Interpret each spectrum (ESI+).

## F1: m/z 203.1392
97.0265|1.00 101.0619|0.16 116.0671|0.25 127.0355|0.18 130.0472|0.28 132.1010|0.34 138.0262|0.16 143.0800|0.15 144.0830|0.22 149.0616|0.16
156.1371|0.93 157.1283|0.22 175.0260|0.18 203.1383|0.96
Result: Tentative composition C9H19N2O3+. Another ion of the same compound would help confirm this. Retention 0.8 min.

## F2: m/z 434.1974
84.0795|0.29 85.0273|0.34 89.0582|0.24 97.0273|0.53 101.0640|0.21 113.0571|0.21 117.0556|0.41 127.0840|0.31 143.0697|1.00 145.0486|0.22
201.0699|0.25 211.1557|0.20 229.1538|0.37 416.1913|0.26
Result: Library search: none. Formula: undetermined. Low-mass fragments fit 143.0697 C7H11O3+. Retention 0.8 min.

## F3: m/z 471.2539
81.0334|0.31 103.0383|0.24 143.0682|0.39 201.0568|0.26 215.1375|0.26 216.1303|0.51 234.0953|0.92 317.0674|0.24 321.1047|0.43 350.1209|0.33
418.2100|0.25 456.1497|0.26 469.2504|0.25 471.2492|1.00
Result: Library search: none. Formula: undetermined. Low-mass fragments fit 103.0383 C4H7O3+, 81.0334 C5H5O+. Retention 0.8 min.

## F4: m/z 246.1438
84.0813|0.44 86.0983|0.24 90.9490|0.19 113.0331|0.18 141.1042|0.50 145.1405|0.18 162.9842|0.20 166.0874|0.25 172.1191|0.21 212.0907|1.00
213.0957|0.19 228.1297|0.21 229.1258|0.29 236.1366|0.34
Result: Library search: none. Formula: undetermined. Low-mass fragments fit 172.1191 C6H14N5O+. Retention 0.9 min.

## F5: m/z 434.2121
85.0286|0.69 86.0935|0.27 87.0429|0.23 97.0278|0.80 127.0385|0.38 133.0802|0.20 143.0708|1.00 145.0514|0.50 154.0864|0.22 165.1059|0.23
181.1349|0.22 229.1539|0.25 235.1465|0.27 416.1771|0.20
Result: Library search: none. Formula: undetermined. Low-mass fragments fit 127.0385 C6H7O3+, 97.0278 C5H5O2+, 85.0286 C4H5O2+. Retention 0.9 min.

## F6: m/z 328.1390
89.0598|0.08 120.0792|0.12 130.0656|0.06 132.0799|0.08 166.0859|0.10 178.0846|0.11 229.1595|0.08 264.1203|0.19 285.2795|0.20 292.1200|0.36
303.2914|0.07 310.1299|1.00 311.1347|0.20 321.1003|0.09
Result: Tentative composition C15H22NO7+. Retention 1.0 min.

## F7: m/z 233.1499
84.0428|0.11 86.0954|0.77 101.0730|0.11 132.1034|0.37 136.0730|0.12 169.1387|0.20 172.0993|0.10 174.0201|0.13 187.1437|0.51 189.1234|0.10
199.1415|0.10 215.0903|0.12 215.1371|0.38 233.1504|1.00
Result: C10H21N2O4+; most likely C10H20N2O4 as [M+H]+. No structure assigned. Retention 1.0 min.

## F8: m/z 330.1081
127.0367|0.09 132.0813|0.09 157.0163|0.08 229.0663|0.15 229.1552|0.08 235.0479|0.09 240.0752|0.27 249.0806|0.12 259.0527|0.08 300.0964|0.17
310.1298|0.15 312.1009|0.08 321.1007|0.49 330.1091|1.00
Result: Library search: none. Formula: undetermined. Losses from the precursor: CH2O to 300.0964. Retention 1.1 min.

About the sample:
Sample origin: Homo sapiens
Acquired on: maXis
Method: RP C18 LC-MS/MS positive, maXis qTOF
Material: feces (swab extract)
Extract: 90% ethanol
Title: AMG 500 antibiotics 09222016
